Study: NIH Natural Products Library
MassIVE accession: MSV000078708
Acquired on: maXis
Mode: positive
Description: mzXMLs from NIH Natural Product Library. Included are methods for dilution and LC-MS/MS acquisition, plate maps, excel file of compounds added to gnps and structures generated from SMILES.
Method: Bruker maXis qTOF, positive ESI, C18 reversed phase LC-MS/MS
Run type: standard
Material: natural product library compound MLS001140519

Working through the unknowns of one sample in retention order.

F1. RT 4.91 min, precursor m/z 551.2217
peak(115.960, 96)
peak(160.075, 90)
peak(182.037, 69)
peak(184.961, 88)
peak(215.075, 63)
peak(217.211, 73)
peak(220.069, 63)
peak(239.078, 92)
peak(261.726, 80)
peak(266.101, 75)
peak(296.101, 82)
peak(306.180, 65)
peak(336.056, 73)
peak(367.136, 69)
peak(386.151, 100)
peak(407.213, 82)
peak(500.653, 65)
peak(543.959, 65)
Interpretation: Tentative composition C30H32N4NaO5+. This scan alone may not settle the call.

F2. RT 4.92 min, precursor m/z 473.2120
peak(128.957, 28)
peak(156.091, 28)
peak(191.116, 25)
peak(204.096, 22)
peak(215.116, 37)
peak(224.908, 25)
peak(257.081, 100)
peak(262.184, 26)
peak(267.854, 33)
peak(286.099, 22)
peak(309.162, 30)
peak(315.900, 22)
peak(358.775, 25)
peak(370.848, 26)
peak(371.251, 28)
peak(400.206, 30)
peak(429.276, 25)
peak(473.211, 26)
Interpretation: Tentative composition C28H29N2O5+. This scan alone may not settle the call. Estimated probability 0.53.
Peak formulas, by exact mass: 257.081 = C15H13O4+; 473.211 = C28H29N2O5+ precursor
Chance of each structure for C28H28N2O5 [M+H]+: Cc1coc2c(C)c3oc(=O)c(CCC(=O)N4CC5CC(C4)c4cccc(=O)n4C5)c(C)c3cc12, p=6%; Cc1oc2cc3oc(=O)c(CCC(=O)N4CC5CC(C4)c4cccc(=O)n4C5)c(C)c3cc2c1C, p=4%; none of these, p=90%

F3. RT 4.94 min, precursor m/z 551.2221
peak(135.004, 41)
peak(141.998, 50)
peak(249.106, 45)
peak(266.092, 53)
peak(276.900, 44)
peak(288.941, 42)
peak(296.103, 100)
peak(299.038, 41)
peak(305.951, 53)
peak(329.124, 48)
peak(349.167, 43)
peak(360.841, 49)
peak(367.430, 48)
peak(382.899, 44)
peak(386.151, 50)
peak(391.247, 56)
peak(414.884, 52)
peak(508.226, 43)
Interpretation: Tentatively CCC(C)C(NC(=O)C1Cc2c([nH]c3ccccc23)C2c3ccccc3C(=O)N12)C(=O)N1CCCC1C(=O)O or a related isomer (C30H32N4O5, [M+Na]+). This scan alone may not settle the call. Estimated probability 0.69.
Peak formulas, by exact mass: 508.226 = C29H31N3NaO4+ (loss of HNCO)
Chance of each structure for C30H32N4O5 [M+Na]+: CCC(C)C(NC(=O)C1Cc2c([nH]c3ccccc23)C2c3ccccc3C(=O)N12)C(=O)N1CCCC1C(=O)O, p=10%; CC(C)CC(NC(=O)C1Cc2c([nH]c3ccccc23)C2c3ccccc3C(=O)N12)C(=O)N1CCCC1C(=O)O, p=7%; none of these, p=83%

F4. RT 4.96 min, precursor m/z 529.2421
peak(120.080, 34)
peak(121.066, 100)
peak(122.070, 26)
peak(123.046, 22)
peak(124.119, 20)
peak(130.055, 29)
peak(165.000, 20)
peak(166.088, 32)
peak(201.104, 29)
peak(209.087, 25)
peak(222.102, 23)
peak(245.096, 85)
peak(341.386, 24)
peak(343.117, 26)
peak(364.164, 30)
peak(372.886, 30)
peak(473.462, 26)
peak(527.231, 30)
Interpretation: [M+H]+ of C30H32N4O5; probably CC(C)CC(NC(=O)C1Cc2c([nH]c3ccccc23)C2c3ccccc3C(=O)N12)C(=O)N1CCCC1C(=O)O or a near isomer. This scan alone may not settle the call. Estimated probability 0.72.
Peak formulas, by exact mass: 120.080 = C8H10N+; 121.066 = C8H9O+; 123.046 = C7H7O2+; 166.088 = C9H12NO2+; 201.104 = C12H13N2O+; 209.087 = C5H13N4O5+; 222.102 = C14H12N3+; 245.096 = C18H13O+; 364.164 = C21H22N3O3+
Chance of each structure for C30H32N4O5 [M+H]+: CC(C)CC(NC(=O)C1Cc2c([nH]c3ccccc23)C2c3ccccc3C(=O)N12)C(=O)N1CCCC1C(=O)O, p=21%; CCC(C)C(NC(=O)C1Cc2c([nH]c3ccccc23)C2c3ccccc3C(=O)N12)C(=O)N1CCCC1C(=O)O, p=15%; none of these, p=64%

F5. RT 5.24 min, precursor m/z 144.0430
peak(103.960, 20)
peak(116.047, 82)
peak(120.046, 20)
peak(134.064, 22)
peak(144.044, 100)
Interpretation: Tentative composition C9H6NO+. Possibly formed in the source.

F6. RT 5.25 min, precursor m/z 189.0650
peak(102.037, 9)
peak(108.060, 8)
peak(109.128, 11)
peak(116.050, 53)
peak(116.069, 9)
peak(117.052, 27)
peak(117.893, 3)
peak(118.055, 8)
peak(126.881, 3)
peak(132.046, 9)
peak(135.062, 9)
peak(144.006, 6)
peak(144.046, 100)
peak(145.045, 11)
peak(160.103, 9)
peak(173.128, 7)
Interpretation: Ion C10H9N2O2+, likely [M+H]+ of C10H8N2O2; structure open. Estimated probability 0.76.
Peak formulas, by exact mass: 116.050 = C8H6N+ (loss of C2H3NO2); 132.046 = C8H6NO+ (loss of C2H3NO); 144.046 = C9H6NO+ (loss of CH3NO)

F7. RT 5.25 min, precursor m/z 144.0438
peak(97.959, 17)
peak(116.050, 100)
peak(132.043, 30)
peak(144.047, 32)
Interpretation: Tentative composition C9H6NO+. Possibly formed in the source. Estimated probability 0.74.
Peak formulas, by exact mass: 116.050 = C8H6N+ (loss of CO)

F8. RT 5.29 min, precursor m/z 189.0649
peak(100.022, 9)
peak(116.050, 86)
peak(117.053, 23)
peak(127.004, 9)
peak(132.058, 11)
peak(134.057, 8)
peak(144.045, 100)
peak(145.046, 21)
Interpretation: Ion C10H9N2O2+, likely [M+H]+ of C10H8N2O2; structure open. Estimated probability 0.74.
Peak formulas, by exact mass: 116.050 = C8H6N+ (loss of C2H3NO2); 144.045 = C9H6NO+ (loss of CH3NO)

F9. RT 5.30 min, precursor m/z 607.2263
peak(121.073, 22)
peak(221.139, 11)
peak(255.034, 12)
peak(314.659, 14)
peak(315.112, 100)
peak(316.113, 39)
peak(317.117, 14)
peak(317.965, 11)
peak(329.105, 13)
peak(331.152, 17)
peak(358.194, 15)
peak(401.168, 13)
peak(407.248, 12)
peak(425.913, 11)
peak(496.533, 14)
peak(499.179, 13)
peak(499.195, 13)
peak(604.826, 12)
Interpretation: [2M+Na]+ of C18H16N2O2; probably 2-(1H-indol-3-yl)-2-oxo-N-[(1R)-1-phenylethyl]acetamide, CC(NC(=O)C(=O)c1c[nH]c2ccccc12)c1ccccc1 or a near isomer. Class: Indoles and derivatives. This ion alone may not settle the call. Estimated probability 0.89.
Peak formulas, by exact mass: 358.194 = C23H24N3O+

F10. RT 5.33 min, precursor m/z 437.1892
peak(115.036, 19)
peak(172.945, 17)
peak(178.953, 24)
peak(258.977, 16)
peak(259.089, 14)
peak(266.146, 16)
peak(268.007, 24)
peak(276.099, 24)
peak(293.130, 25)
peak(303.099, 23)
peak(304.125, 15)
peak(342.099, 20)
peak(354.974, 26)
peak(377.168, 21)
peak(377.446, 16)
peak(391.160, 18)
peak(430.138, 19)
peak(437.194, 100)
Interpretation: Tentative composition C24H30NaO6+. This scan alone may not settle the call.

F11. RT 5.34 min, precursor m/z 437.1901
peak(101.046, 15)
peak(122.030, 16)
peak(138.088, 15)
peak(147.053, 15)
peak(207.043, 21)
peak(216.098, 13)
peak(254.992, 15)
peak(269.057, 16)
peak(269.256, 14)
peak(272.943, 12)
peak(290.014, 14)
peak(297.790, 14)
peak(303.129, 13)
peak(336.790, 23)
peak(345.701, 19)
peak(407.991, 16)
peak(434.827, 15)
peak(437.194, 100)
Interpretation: Tentative composition C24H30NaO6+. This scan alone may not settle the call.

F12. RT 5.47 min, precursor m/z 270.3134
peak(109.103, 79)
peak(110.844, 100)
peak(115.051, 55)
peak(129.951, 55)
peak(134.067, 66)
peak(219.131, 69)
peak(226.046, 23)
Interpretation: Tentative composition C18H40N+. This scan alone may not settle the call. Much of the strong signal is not assigned to this ion.

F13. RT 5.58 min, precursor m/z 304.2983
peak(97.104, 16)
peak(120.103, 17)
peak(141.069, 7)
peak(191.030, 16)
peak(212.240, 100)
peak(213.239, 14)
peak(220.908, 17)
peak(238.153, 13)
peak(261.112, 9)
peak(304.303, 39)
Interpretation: Tentative composition C21H38N+. Estimated probability 0.71.
Peak formulas, by exact mass: 212.240 = C14H30N+ (loss of C7H8); 304.303 = C21H38N+ precursor

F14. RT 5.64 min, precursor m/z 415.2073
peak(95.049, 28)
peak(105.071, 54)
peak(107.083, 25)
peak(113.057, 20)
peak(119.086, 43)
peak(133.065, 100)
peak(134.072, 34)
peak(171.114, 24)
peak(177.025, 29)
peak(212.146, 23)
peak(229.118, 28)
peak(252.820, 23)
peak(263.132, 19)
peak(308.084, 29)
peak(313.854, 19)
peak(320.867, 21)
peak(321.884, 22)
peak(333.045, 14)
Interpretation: Tentative composition C24H31O6+. This scan alone may not settle the call. Much of the strong signal is not assigned to this ion.

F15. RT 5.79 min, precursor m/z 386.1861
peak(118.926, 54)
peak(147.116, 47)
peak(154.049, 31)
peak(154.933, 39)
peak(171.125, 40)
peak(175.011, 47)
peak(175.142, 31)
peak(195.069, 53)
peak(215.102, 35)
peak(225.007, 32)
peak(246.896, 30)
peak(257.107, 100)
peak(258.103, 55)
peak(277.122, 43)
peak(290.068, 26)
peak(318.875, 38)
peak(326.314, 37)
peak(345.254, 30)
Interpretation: Ion formula C24H24N3O2+; adduct and structure open. This scan alone may not settle the call. Much of the strong signal is not assigned to this ion.

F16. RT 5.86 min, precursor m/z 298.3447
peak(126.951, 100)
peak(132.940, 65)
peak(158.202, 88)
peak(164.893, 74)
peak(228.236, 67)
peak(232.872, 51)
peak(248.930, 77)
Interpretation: Tentative composition C20H44N+. This scan alone may not settle the call. Much of the strong signal is not assigned to this ion.

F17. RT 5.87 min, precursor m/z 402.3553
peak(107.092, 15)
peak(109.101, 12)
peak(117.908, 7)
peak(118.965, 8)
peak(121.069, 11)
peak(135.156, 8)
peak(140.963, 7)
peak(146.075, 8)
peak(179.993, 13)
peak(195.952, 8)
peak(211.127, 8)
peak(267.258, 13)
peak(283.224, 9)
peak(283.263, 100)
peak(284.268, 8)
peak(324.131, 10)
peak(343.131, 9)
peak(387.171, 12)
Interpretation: Tentative composition C23H48NO4+. This scan alone may not settle the call. Estimated probability 0.69.
Peak formulas, by exact mass: 109.101 = C8H13+; 283.263 = C18H35O2+

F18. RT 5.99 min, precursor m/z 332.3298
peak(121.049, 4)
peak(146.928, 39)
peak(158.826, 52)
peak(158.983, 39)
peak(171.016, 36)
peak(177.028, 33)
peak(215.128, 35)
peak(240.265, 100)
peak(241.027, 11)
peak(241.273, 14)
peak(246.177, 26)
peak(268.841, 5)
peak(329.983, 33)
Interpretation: Tentative composition C23H42N+. Much of the strong signal is not assigned to this ion.

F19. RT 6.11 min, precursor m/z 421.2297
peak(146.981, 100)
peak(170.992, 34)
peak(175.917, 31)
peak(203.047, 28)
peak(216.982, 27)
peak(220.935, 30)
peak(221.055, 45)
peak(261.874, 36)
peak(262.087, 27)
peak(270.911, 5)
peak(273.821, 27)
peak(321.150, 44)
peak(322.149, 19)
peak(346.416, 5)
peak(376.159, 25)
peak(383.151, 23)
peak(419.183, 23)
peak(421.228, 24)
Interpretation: [M+Na]+ of C18H39O7P; best candidate, uncertain: Tri(butoxyethyl)phosphate, CCCCOCCOP(=O)(OCCOCCCC)OCCOCCCC.

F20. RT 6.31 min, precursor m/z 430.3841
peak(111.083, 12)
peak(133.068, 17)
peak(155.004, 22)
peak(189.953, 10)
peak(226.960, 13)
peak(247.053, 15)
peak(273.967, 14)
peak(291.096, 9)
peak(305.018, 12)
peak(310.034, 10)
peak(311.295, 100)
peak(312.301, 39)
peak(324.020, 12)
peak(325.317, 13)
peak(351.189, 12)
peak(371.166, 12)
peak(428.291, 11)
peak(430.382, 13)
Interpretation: Tentative composition C25H52NO4+. This scan alone may not settle the call.

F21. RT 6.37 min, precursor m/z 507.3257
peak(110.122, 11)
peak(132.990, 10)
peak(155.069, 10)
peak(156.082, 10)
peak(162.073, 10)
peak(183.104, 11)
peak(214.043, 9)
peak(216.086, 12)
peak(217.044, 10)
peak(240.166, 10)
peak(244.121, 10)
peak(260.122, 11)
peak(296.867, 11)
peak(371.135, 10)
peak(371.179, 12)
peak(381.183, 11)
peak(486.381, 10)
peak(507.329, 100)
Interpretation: Tentative composition C29H47O7+. This scan alone may not settle the call.

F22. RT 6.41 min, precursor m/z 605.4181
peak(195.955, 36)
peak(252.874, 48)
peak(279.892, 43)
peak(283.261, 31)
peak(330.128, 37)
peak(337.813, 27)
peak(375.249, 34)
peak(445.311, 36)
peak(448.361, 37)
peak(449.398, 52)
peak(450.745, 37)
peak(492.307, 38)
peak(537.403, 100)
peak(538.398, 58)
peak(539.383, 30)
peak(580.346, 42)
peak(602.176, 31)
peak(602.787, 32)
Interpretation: Tentative composition C30H62NaO10+. This ion alone may not settle the call. Much of the strong signal is not assigned to this ion.

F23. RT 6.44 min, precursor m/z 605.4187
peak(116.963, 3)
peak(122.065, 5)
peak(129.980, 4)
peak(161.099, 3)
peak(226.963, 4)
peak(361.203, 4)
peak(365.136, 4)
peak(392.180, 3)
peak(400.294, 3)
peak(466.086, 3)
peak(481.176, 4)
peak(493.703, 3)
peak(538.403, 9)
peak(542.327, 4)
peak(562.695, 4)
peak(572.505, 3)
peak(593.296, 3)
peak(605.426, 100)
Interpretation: Tentative composition C30H62NaO10+. This ion alone may not settle the call.

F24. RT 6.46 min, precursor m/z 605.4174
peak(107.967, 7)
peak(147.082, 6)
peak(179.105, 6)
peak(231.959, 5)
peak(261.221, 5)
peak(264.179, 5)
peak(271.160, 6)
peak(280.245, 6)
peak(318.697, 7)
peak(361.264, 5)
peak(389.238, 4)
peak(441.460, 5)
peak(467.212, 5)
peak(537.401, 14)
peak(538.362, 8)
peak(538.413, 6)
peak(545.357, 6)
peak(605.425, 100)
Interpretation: Tentative composition C30H62NaO10+. This ion alone may not settle the call.

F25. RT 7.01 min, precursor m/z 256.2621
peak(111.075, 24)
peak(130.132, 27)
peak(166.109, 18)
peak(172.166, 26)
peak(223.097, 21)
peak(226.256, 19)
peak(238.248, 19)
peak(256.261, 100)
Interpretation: Tentative composition C16H34NO+. This scan alone may not settle the call.
